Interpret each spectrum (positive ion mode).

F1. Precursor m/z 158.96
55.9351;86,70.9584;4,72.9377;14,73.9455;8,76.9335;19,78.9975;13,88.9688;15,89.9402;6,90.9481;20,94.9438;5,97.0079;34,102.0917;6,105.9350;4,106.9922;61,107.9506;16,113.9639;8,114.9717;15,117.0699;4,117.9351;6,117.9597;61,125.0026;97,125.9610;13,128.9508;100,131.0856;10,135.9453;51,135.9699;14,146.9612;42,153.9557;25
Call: Reads as inorganic or metal-containing ion. Estimated probability 0.80. RT 4.3 min.

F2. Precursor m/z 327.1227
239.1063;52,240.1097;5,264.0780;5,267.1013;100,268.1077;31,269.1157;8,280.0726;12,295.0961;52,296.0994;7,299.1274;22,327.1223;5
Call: No confident formula. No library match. RT 4.4 min.

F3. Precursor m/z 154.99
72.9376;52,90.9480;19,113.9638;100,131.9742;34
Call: Reads as inorganic or metal-containing ion. Estimated probability 0.80. RT 4.4 min.

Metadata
Organism: Euphorbiaceae
Instrument: Q-Exactive Plus
Preparation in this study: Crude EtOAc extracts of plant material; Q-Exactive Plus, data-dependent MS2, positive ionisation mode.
Material: plant crude extract
Setting: New Caledonia
Method: Q-Exactive Plus, ddMS2, positive mode
Extract: ethyl acetate
Dataset: New Caledonian Euphorbiaceae part1
MassIVE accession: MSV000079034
